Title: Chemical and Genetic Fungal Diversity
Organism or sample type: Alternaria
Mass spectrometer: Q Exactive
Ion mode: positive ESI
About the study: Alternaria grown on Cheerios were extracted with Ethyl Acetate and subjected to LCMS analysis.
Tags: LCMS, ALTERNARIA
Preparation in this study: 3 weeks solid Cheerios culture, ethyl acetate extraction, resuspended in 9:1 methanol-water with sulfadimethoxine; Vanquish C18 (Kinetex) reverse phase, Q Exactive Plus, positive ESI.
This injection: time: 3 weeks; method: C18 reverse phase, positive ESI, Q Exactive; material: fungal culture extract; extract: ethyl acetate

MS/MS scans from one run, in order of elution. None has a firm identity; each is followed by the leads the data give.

Spectrum(title="S1", rt_s=171, z="1+", pepmass=289.1613, mass=[113.0594, 114.0628, 151.0723, 163.0723, 164.0751, 165.0879, 166.0922, 170.0597, 177.0880, 181.0829, 195.0985, 196.1015, 207.0990, 215.0698, 216.1015, 223.1028, 225.1089, 227.1246, 239.1247, 243.0645, 248.0890, 257.1346, 266.0408, 271.0596], height=[4, 2, 46, 52, 2, 85, 3, 7, 6, 7, 100, 3, 4, 2, 5, 3, 15, 7, 8, 5, 8, 5, 2, 11], ion=["", "", "", "", "", "", "", "", "C7H9N6+", "", "C7H11N6O+", "", "", "", "", "", "C8H13N6O2+", "C8H15N6O2+", "C9H15N6O2+", "", "", "C9H17N6O3+", "", ""])
Interpretation: Tentatively COCNc1nc(NCOC)nc(N(CO)COC)n1 or a related isomer (C10H20N6O4, [M+H]+).
Chance of each structure for C10H20N6O4 [M+H]+: COCNc1nc(NCOC)nc(N(CO)COC)n1 (0.33); COCN(CO)c1nc(N)nc(N(COC)COC)n1 (0.23); not listed (0.44)

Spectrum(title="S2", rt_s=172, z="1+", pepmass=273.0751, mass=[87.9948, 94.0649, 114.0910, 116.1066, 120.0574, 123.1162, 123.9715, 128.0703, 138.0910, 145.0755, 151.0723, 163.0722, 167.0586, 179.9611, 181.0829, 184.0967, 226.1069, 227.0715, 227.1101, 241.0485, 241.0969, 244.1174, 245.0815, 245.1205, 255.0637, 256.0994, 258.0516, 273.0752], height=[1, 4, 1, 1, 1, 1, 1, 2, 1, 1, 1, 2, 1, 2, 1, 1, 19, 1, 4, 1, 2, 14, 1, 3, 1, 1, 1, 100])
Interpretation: Ion formula probably C15H13O5+. A better scan would help confirm this.

Spectrum(title="S3", rt_s=174, z="1+", pepmass=274.1043, mass=[57.0700, 80.0259, 81.0697, 84.0806, 86.0961, 94.0649, 101.0594, 102.0911, 118.0859, 120.0572, 123.1166, 128.1068, 146.1172, 151.0724, 163.0724, 165.0878, 181.0828, 181.9578, 195.0984, 201.0903, 203.0697, 203.1064, 213.1090, 227.1097, 229.0851, 231.0638, 239.0694, 241.0484, 241.0968, 242.1005, 245.1205, 255.0643, 256.0980, 257.0799, 258.0517, 274.1051], height=[4, 4, 8, 8, 6, 22, 6, 9, 14, 20, 10, 8, 6, 40, 18, 11, 15, 10, 17, 10, 5, 4, 5, 18, 14, 4, 4, 4, 22, 7, 15, 5, 5, 57, 7, 100], ion=["C4H9+", "", "C6H9+", "C5H10N+", "C5H12N+", "C6H8N+", "C5H9O2+", "C5H12NO+", "C5H12NO2+", "C8H8O+•", "C9H15+", "C7H14NO+", "", "C7H12NaO2+", "C8H12NaO2+", "C8H14NaO2+", "C8H14NaO3+", "", "", "C13H13O2+", "C12H11O3+", "C13H15O2+", "", "", "", "", "", "", "", "", "", "", "", "", "", "precursor"])
Interpretation: Ion formula probably C13H17NNaO4+. A better scan would help confirm this.

Spectrum(title="S4", rt_s=174, z="1+", pepmass=311.1431, mass=[176.0590, 215.0699, 217.0801, 229.0854, 231.1005, 233.0797, 236.0004, 242.0694, 247.0259, 247.0959, 249.1064, 250.1088, 254.0112, 257.0803, 260.0800, 265.0269, 275.0906, 293.1006, 293.2103, 311.1447], height=[4, 6, 3, 10, 2, 3, 5, 6, 4, 2, 100, 5, 12, 9, 8, 5, 8, 7, 6, 7], ion=["", "", "", "", "", "", "", "", "", "", "C8H14N6NaO2+", "", "", "", "", "", "", "", "", "precursor"])
Interpretation: C10H20N6NaO4+; most likely C10H20N6O4 as [M+Na]+. No structure assigned. Another ion of the same compound would help confirm this.

Spectrum(title="S5", rt_s=174, z="1+", pepmass=248.0892, mass=[81.0698, 90.0547, 106.0861, 107.0101, 120.0804, 124.0730, 125.0206, 130.0649, 148.0862, 161.0594, 166.0854, 174.0227, 185.0295, 187.0866, 188.0693, 189.0541, 191.0697, 202.0860, 203.0678, 205.0840, 206.0806, 207.0647, 208.0707, 208.0939, 217.0802, 219.0652, 221.0799, 229.0492, 229.0965, 230.0806, 231.0639, 248.0899], height=[2, 4, 5, 19, 5, 43, 5, 16, 3, 9, 3, 3, 3, 2, 5, 4, 3, 4, 3, 3, 6, 67, 3, 100, 2, 4, 2, 4, 2, 3, 6, 67], ion=["", "C3H8NO2+", "C4H12NO2+", "C4H4NaO2+", "C8H10N+", "C5H11NNaO+", "C4H6NaO3+", "C9H8N+", "", "C10H9O2+", "", "", "", "", "C11H10NO2+", "", "", "", "", "", "C11H12NO3+", "C11H11O4+", "", "", "", "", "", "", "", "", "", "precursor"])
Interpretation: C11H15NNaO4+; most likely C11H15NO4 as [M+Na]+. No structure assigned. A better scan would help confirm this.

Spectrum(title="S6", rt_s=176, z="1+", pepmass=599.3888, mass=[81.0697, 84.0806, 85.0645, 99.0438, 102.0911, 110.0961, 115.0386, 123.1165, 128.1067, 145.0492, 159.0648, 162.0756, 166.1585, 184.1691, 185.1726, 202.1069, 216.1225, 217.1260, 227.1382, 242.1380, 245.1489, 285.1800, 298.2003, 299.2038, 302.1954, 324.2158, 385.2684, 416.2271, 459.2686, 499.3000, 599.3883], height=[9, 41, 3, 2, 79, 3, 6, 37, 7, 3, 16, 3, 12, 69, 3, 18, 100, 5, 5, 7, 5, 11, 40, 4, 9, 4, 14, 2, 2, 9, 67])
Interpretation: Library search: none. Candidate ion formulas, none certain: C31H55N2O9+ (97% of fragment height). Under C31H55N2O9+: assigned ions: 499.3000 C25H43N2O8+, 385.2684 C20H37N2O5+, 302.1954 C15H28NO5+, 298.2003 C16H28NO4+, 285.1800 C14H25N2O4+, 245.1489 C11H21N2O4+, 242.1380 C12H20NO4+, 227.1382 C11H19N2O3+, 216.1225 C10H18NO4+, 202.1069 C9H16NO4+, 184.1691 C11H22NO+, 166.1585 C11H20N+, 159.0648 C7H11O4+, 128.1067 C7H14NO+, 123.1165 C9H15+, 115.0386 C5H7O3+, 102.0911 C5H12NO+, 84.0806 C5H10N+, 81.0697 C6H9+.

Spectrum(title="S7", rt_s=176, z="1+", pepmass=337.0900, mass=[81.0697, 115.0388, 120.0572, 122.0542, 123.0576, 123.1165, 187.0750, 191.0698, 205.0854, 213.0540, 215.0697, 217.0492, 217.0850, 219.0647, 231.0645, 233.0802, 243.0645, 244.0686, 245.0438, 246.0514, 247.0958, 257.0802, 259.0594, 260.0645, 261.0751, 269.0436, 273.0750, 275.0907, 277.0698, 279.0531, 287.0542, 291.0855, 301.0697, 305.0645, 307.0479, 319.0800], height=[6, 3, 4, 100, 6, 17, 6, 31, 7, 14, 9, 4, 4, 5, 10, 19, 40, 4, 14, 21, 9, 5, 26, 4, 9, 6, 5, 10, 20, 4, 14, 5, 4, 15, 11, 21], ion=["C6H9+", "", "", "", "", "", "C12H11O2+", "C11H11O3+", "C12H13O3+", "C13H9O3+", "C13H11O3+", "C12H9O4+", "", "C12H11O4+", "C13H11O4+", "C13H13O4+", "C14H11O4+", "", "C13H9O5+", "C13H10O5+•", "C14H15O4+", "C15H13O4+", "C14H11O5+", "", "C14H13O5+", "C15H9O5+", "C15H13O5+", "C15H15O5+", "C14H13O6+", "", "C15H11O6+", "C15H15O6+", "C16H13O6+", "C15H13O7+", "", "C16H15O7+"])
Interpretation: C16H17O8+; most likely C16H16O8 as [M+H]+. No structure assigned.

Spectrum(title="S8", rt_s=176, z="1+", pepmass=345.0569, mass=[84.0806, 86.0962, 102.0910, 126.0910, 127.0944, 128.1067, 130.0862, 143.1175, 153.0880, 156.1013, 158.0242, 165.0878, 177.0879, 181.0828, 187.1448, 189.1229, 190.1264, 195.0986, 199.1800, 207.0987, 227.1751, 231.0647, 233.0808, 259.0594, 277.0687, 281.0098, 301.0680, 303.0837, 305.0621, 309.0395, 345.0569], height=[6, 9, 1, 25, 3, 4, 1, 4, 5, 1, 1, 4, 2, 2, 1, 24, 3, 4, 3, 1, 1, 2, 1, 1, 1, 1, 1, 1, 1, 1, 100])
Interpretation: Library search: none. Formula: undetermined. By mass alone: 143.1175 C7H15N2O+, 128.1067 C7H14NO+, 126.0910 C7H12NO+, 102.0910 C5H12NO+, 86.0962 C5H12N+, 84.0806 C5H10N+. Often a marker: 86.0962 (leucine or isoleucine immonium), 84.0806 (lysine or pipecolate immonium); isomers are possible.

Spectrum(title="S9", rt_s=176, z="1+", pepmass=334.1770, mass=[80.0260, 81.0697, 115.0387, 120.0572, 121.0605, 123.1165, 146.0727, 270.0417, 288.0522, 293.0576, 294.0395, 334.1770], height=[3, 4, 3, 100, 2, 17, 3, 4, 4, 6, 3, 19], ion=["", "C6H9+", "", "C5H11ClN+", "", "C9H15+", "", "", "", "", "", "precursor"])
Interpretation: C16H29ClNO4+; most likely C16H28ClNO4 as [M+H]+. No structure assigned.
Chance of each structure for C16H28ClNO4 [M+H]+: CC1(C)CC(OC(=O)CCCC(=O)O)CC(C)(C)N1CCCl (in silico) (0.14); not listed (0.86)

Spectrum(title="S10", rt_s=177, z="1+", pepmass=225.1094, mass=[55.0292, 137.0594, 150.0910, 161.0957, 163.0723, 164.0746, 165.0544, 165.0882, 165.1019, 179.0699, 179.1056, 180.1005, 184.0962, 195.0985, 207.0646, 207.0990, 225.1075], height=[3, 6, 5, 3, 100, 2, 3, 10, 5, 23, 7, 3, 7, 3, 7, 3, 3], ion=["", "C8H9O2+", "", "", "C8H12NaO2+", "", "", "C8H14NaO2+", "", "", "", "", "", "", "", "", "precursor"])
Interpretation: Ion formula probably C10H18NaO4+. The call may need more than this one scan.

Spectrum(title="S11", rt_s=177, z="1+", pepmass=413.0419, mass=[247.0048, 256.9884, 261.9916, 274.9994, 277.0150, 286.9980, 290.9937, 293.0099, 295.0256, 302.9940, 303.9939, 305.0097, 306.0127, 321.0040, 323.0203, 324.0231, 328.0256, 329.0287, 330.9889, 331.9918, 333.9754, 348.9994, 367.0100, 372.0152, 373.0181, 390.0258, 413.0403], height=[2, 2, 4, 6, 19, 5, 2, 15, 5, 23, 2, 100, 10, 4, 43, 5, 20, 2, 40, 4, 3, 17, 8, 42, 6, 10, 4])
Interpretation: Reads as iron adduct ion (FeC18H17N2O6+).

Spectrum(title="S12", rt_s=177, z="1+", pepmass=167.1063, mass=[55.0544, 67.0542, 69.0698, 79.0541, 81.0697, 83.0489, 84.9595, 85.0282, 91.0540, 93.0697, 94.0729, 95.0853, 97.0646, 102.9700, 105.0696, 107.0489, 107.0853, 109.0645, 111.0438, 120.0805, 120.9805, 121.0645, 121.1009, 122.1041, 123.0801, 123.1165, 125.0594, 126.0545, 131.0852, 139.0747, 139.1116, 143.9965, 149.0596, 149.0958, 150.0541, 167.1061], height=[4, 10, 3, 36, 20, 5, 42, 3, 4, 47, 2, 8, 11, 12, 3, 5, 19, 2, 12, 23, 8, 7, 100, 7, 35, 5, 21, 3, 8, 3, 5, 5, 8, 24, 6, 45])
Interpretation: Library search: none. Formula: undetermined. Precursor loses H2O to 149.0958, C3H6 to 125.0594, CH2O2 to 121.1009, C2H4O2 to 107.0853. By mass alone: 149.0958 C10H13O+, 125.0594 C7H9O2+, 123.0801 C8H11O+, 121.1009 C9H13+, 121.0645 C8H9O+, 120.0805 C8H10N+, 111.0438 C6H7O2+, 107.0853 C8H11+, 107.0489 C7H7O+, 97.0646 C6H9O+, 95.0853 C7H11+, 93.0697 C7H9+, 81.0697 C6H9+, 79.0541 C6H7+, 67.0542 C5H7+. Often a marker: 120.0805 (phenylalanine immonium); isomers are possible.

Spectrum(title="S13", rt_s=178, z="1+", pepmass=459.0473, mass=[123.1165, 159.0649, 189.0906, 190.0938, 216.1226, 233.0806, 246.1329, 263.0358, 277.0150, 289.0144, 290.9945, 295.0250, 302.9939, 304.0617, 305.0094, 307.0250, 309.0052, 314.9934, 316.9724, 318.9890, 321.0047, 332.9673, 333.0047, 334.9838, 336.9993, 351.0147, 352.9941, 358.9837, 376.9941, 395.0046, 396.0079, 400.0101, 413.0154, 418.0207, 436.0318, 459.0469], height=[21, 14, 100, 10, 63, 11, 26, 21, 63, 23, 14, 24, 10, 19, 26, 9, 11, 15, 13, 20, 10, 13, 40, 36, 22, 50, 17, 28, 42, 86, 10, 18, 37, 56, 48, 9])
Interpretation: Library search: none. Formula: undetermined. By mass alone: 159.0649 C7H11O4+, 123.1165 C9H15+.

Spectrum(title="S14", rt_s=178, z="1+", pepmass=235.0595, mass=[68.9970, 111.0074, 125.0594, 149.0594, 151.0386, 152.0419, 161.0593, 189.0541, 193.0491, 217.0490, 217.0849, 235.0595], height=[7, 12, 7, 6, 100, 4, 6, 5, 10, 22, 2, 90], ion=["C3HO2+", "C5H3O3+", "", "C9H9O2+", "C8H7O3+", "", "C10H9O2+", "C11H9O3+", "C10H9O4+", "C12H9O4+", "", "precursor"])
Interpretation: C12H11O5+; most likely C12H10O5 as [M+H]+. No structure assigned.
Chance of each structure for C12H10O5 [M+H]+: 6-(2,4-dihydroxy-6-methylphenyl)-4-hydroxypyran-2-one, Cc1cc(O)cc(O)c1-c1cc(O)cc(=O)o1 (0.37); 3-acetyl-4,7-dihydroxy-5-methylchromen-2-one, CC(=O)c1c(O)c2c(C)cc(O)cc2oc1=O (0.12); 6-[(3,5-dihydroxyphenyl)methyl]-4-hydroxypyran-2-one, O=c1cc(O)cc(Cc2cc(O)cc(O)c2)o1 (0.03); not listed (0.48)

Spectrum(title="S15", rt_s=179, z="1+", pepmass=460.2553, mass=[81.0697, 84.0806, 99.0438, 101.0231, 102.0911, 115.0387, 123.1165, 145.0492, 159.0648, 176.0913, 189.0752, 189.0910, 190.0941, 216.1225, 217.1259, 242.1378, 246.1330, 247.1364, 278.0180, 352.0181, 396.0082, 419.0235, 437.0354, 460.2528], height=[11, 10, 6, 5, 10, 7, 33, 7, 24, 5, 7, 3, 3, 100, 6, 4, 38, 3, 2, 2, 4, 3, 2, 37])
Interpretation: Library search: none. Formula: undetermined. By mass alone: 159.0648 C7H11O4+, 145.0492 C6H9O4+, 123.1165 C9H15+, 115.0387 C5H7O3+, 102.0911 C5H12NO+, 101.0231 C4H5O3+, 99.0438 C5H7O2+, 84.0806 C5H10N+, 81.0697 C6H9+.

Spectrum(title="S16", rt_s=181, z="1+", pepmass=567.3621, mass=[81.0698, 84.0806, 102.0910, 123.1164, 145.0490, 166.1585, 202.1069, 203.1100, 228.1223, 284.1851, 324.2156, 327.2271, 367.2579, 385.2677, 485.2841, 486.2870, 511.3015, 567.3619], height=[5, 16, 2, 22, 7, 6, 100, 4, 8, 8, 10, 3, 4, 2, 42, 5, 2, 76], ion=["C6H9+", "C5H10N+", "", "C9H15+", "C6H9O4+", "C11H20N+", "C9H16NO4+", "", "C11H18NO4+", "C15H26NO4+", "C18H30NO4+", "", "", "", "C24H41N2O8+", "", "", "precursor"])
Interpretation: C30H51N2O8+; most likely C30H50N2O8 as [M+H]+. No structure assigned.
